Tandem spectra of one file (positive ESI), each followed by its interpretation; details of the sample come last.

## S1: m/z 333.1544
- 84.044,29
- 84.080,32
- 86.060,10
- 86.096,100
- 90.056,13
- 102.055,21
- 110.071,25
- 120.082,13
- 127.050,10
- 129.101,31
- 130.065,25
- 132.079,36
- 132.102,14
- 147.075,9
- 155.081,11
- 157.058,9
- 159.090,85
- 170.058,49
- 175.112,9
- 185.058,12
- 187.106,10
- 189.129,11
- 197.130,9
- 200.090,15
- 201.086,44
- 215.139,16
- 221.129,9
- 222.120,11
Best ion formula, uncertain: C16H21N4O4+. This scan alone may not settle the call. RT 85 s.
Assigned peaks: m/z 84.044 C4H6NO+; m/z 86.060 C4H8NO+; m/z 86.096 C5H12N+; m/z 102.055 C4H8NO2+; m/z 110.071 C5H8N3+; m/z 120.082 C8H10N+; m/z 127.050 C5H7N2O2+; m/z 129.101 C6H13N2O+; m/z 130.065 C9H8N+; m/z 132.102 C6H14NO2+; m/z 155.081 C7H11N2O2+; m/z 175.112 C12H15O+; m/z 185.058 C10H7N3O+•; m/z 200.090 C7H12N4O3+•; m/z 201.086 C8H13N2O4+; m/z 221.129 C12H17N2O2+
Candidates for C16H20N4O4 [M+H]+, with the chance of each: tryptophylglutamine, NC(=O)CCC(NC(=O)C(N)Cc1c[nH]c2ccccc12)C(=O)O (0.22); Glutaminyl-tryptophan, NC(=O)CCC(N)C(=O)NC(Cc1c[nH]c2ccccc12)C(=O)O (0.04); not listed (0.74)

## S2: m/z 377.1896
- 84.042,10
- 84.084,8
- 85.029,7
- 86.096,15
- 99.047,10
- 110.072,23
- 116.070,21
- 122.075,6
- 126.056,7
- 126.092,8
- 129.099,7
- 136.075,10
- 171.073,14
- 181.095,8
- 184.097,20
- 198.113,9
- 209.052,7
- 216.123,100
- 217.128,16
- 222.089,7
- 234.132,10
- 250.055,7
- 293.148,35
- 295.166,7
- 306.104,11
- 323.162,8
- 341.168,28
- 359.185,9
C16H29N2O8+; most likely C16H28N2O8 as [M+H]+. No structure assigned. Class: Carboxylic acids and derivatives. This scan alone may not settle the call. RT 88 s.
Assigned peaks: m/z 85.029 C4H5O2+; m/z 86.096 C5H12N+; m/z 116.070 C5H10NO2+; m/z 126.092 C7H12NO+; m/z 136.075 C8H10NO+; m/z 184.097 C9H14NO3+; m/z 198.113 C10H16NO3+; m/z 216.123 C10H18NO4+; m/z 250.055 C8H12NO8+; m/z 293.148 C15H21N2O4+; m/z 295.166 C15H23N2O4+; m/z 306.104 C11H18N2O8+•; m/z 323.162 C16H23N2O5+

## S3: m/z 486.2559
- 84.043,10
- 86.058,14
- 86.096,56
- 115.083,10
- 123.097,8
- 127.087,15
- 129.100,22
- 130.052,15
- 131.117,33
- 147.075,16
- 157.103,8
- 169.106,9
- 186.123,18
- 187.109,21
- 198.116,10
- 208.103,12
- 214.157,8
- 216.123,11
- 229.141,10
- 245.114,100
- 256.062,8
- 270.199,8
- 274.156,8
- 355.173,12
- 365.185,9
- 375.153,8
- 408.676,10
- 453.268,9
Best ion formula, uncertain: C21H36N5O8+. This scan alone may not settle the call. RT 90 s.
Assigned peaks: m/z 86.096 C5H12N+; m/z 127.087 C6H11N2O+; m/z 130.052 C8H6N2+•; m/z 186.123 C8H16N3O2+; m/z 187.109 C8H15N2O3+; m/z 198.116 C13H14N2+•; m/z 208.103 C5H14N5O4+; m/z 245.114 C10H17N2O5+; m/z 274.156 C15H20N3O2+; m/z 355.173 C16H25N3O6+•

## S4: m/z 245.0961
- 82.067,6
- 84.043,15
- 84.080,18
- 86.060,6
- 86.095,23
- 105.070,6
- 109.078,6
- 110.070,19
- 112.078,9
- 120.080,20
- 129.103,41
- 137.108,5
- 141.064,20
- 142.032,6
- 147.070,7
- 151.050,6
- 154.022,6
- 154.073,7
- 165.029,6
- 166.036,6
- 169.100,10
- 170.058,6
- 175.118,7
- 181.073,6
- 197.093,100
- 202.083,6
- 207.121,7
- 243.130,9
Best ion formula, uncertain: C10H17N2O3S+. This scan alone may not settle the call. RT 132 s.
Assigned peaks: m/z 84.043 C4H6NO+; m/z 86.060 C4H8NO+; m/z 105.070 C8H9+; m/z 120.080 C8H10N+; m/z 129.103 C6H13N2O+; m/z 137.108 C8H13N2+; m/z 142.032 C6H8NOS+; m/z 151.050 C7H7N2O2+; m/z 197.093 C9H13N2O3+
Candidates for C10H16N2O3S [M+H]+, with the chance of each: CSCCCN1C(=O)NC(=O)C(C)(C)C1=O (0.09); CSC12CCCOC(C(=O)N1C)N(C)C2=O (0.05); not listed (0.86)

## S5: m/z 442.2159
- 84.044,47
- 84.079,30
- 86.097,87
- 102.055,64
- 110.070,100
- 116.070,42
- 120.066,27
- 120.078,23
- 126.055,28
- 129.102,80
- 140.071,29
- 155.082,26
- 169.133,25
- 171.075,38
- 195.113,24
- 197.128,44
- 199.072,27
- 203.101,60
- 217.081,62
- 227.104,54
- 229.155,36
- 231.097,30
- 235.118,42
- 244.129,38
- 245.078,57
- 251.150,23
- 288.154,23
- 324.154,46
Low-mass fragments fit 140.071 C7H10NO2+, 120.066 C4H10NO3+, 116.070 C5H10NO2+, 102.055 C4H8NO2+, 86.097 C5H12N+, 84.044 C4H6NO+. RT 142 s.

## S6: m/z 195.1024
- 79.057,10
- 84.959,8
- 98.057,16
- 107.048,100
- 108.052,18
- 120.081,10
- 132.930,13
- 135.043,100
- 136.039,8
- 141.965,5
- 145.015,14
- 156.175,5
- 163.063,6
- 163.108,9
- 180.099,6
Best ion formula, uncertain: C11H15O3+. This scan alone may not settle the call. RT 267 s.

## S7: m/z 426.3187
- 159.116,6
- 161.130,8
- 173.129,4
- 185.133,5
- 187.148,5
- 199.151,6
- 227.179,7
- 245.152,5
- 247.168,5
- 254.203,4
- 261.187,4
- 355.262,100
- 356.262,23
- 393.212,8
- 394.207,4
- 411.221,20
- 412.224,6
Best ion formula, uncertain: C24H44NO5+. Another ion of the same compound would help confirm this. RT 294 s.
Assigned peaks: m/z 159.116 C12H15+; m/z 185.133 C14H17+; m/z 187.148 C14H19+; m/z 227.179 C17H23+; m/z 355.262 C24H35O2+

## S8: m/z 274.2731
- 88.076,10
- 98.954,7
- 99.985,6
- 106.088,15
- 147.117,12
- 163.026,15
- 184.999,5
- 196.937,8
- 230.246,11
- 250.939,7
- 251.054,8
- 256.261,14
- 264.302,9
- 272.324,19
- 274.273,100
Best ion formula, uncertain: C16H36NO2+. The call may need more than this one scan. RT 329 s.

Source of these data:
Acquired on: maXis
Preparation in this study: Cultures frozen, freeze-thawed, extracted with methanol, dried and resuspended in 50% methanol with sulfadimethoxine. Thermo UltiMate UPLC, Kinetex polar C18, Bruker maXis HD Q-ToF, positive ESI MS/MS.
Strain: Clostridium cadaveris CC44_001G
Extract: methanol
Method: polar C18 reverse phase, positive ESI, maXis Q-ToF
Time: 72 h anaerobic incubation
Medium: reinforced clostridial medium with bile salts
Run type: medium control
Dataset: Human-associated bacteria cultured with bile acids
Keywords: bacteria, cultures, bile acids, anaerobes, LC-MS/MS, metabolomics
